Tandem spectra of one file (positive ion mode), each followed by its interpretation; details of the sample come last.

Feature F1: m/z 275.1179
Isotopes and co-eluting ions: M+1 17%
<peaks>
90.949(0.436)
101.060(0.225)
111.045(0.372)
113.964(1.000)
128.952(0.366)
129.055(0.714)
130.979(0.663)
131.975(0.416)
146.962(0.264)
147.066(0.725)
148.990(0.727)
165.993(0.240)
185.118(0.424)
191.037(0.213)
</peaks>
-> Probably not a sample metabolite as such: iron adduct ion, FeC11H25NO3+. Estimated probability 0.91. Elutes at 11.4 min. CE 30.

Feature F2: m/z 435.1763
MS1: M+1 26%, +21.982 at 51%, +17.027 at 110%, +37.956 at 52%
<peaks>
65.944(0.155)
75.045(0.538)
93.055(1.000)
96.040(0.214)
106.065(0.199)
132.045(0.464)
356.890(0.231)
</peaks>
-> Best ion formula, uncertain: C21H27N2O8+. This ion alone may not settle the call. Estimated probability 0.77. Elutes at 11.4 min. CE 30.
Annotated peaks: m/z 75.045 C3H7O2+; m/z 93.055 C3H9O3+; m/z 106.065 C7H8N+; m/z 132.045 C8H6NO+

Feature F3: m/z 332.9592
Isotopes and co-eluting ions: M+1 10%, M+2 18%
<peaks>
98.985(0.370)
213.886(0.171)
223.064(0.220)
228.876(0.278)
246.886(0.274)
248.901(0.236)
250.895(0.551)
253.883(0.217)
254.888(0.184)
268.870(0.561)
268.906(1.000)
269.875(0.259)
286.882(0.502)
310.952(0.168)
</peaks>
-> Reads as inorganic or metal-containing ion. Estimated probability 0.80. Elutes at 11.4 min. CE 30.

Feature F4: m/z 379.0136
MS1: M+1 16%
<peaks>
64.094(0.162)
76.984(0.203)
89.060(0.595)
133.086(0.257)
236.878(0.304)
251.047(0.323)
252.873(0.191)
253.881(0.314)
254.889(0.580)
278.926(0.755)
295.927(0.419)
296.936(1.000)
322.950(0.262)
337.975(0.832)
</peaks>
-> Reads as inorganic or metal-containing ion. Estimated probability 0.80. Elutes at 11.5 min. CE 30.

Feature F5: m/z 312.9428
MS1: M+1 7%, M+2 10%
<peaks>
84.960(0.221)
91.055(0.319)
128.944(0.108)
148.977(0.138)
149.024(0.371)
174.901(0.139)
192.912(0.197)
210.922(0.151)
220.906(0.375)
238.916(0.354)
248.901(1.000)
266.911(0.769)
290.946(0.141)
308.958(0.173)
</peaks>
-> Reads as inorganic or metal-containing ion. Estimated probability 0.80. Elutes at 11.5 min. CE 30.

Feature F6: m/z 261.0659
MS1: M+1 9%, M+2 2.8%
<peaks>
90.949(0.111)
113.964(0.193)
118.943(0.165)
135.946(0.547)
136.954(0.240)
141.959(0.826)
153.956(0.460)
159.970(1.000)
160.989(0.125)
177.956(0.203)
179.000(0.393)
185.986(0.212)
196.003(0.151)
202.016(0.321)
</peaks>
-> Probably not a sample metabolite as such: iron adduct ion, FeC9H19NO4+. Estimated probability 0.83. Elutes at 11.6 min. CE 30.

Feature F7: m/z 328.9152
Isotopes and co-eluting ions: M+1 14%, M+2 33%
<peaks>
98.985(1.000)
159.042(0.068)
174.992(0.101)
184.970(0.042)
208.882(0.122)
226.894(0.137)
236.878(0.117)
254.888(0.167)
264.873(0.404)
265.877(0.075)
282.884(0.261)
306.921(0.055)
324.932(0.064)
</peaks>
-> Reads as inorganic or metal-containing ion. Estimated probability 0.80. Elutes at 11.6 min. CE 30.

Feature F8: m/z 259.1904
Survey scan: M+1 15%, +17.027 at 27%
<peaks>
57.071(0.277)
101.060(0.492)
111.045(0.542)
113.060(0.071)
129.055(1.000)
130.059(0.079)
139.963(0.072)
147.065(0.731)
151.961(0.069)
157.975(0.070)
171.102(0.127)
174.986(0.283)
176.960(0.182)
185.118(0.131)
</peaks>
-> C14H27O4+; most likely C14H26O4 as [M+H]+. No structure assigned. Likely class: Fatty Acyls. Estimated probability 0.98. Elutes at 11.7 min. CE 30.
Candidates for C14H26O4 [M+H]+, with the chance of each: dibutyladipate, CCCCOC(=O)CCCCC(=O)OCCCC 0.30; Diisobutyl adipate, CC(C)COC(=O)CCCCC(=O)OCC(C)C 0.19; something else 0.51
Annotated peaks: m/z 57.071 C4H9+; m/z 101.060 C5H9O2+ loss of C9H18O2; m/z 111.045 C6H7O2+ loss of C8H20O2; m/z 113.060 C6H9O2+ loss of C8H18O2; m/z 129.055 C6H9O3+ loss of C8H18O; m/z 147.065 C6H11O4+ loss of C8H16; m/z 171.102 C9H15O3+ loss of C5H12O; m/z 185.118 C10H17O3+ loss of C4H10O

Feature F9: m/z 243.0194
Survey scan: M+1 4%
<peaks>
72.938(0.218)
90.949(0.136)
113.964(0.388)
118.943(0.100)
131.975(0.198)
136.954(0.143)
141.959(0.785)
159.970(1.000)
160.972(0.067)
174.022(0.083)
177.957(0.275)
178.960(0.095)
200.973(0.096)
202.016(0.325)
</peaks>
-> Reads as inorganic or metal-containing ion. Estimated probability 0.80. Elutes at 11.7 min. CE 30.

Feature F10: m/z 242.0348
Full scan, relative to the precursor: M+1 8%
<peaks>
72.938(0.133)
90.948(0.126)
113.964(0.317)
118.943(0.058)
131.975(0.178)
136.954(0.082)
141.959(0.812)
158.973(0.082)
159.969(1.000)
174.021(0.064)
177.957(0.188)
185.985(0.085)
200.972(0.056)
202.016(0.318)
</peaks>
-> Reads as inorganic or metal-containing ion. Estimated probability 0.80. Elutes at 11.7 min. CE 30.

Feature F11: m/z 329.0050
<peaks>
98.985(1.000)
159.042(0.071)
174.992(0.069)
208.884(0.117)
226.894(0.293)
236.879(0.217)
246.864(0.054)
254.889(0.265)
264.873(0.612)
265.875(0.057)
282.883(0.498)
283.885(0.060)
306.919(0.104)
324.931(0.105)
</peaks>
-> Reads as inorganic or metal-containing ion. Estimated probability 0.80. The spectrum may be mixed. Elutes at 11.7 min. CE 30.

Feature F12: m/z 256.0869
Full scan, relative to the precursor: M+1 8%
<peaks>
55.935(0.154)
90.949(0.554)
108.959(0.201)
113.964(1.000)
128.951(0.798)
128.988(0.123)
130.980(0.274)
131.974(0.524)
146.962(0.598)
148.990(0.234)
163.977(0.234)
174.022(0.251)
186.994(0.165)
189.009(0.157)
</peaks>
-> Probably not a sample metabolite as such: iron adduct ion, FeC10H20N2O2+. Estimated probability 0.95. Elutes at 11.7 min. CE 30.

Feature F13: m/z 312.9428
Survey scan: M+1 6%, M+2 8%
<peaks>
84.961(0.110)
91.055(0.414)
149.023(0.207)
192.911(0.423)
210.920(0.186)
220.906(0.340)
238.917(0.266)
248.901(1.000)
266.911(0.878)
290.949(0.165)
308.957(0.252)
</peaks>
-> Reads as inorganic or metal-containing ion. Estimated probability 0.80. Elutes at 11.8 min. CE 30.

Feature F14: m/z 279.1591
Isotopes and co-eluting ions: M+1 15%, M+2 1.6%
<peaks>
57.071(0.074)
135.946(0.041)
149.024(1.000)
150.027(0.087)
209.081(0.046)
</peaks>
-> [M+H]+ of C16H22O4; a weak lead is Dibutyl phthalate, CCCCOC(=O)c1ccccc1C(=O)OCCCC or something close to it. Estimated probability 0.55. Elutes at 11.9 min. CE 30.
Candidates for C16H22O4 [M+H]+, with the chance of each: Dibutyl phthalate, CCCCOC(=O)c1ccccc1C(=O)OCCCC 0.55; Diisobutyl phthalate, CC(C)COC(=O)c1ccccc1C(=O)OCC(C)C 0.11; something else 0.34
Annotated peaks: m/z 57.071 C4H9+; m/z 149.024 C8H5O3+ loss of C8H18O; m/z 209.081 C11H13O4+ loss of C5H10

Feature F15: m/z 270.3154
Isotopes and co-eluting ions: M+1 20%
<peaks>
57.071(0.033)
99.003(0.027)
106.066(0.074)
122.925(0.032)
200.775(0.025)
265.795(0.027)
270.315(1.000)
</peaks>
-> Best ion formula, uncertain: C18H40N+. Elutes at 11.9 min. CE 30.

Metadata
Study organism: Reticulitermes speratus
Mass spectrometer: Q Exactive
This injection: tissue: Queen food; isolate: QF_MT548; organism: Reticulitermes speratus
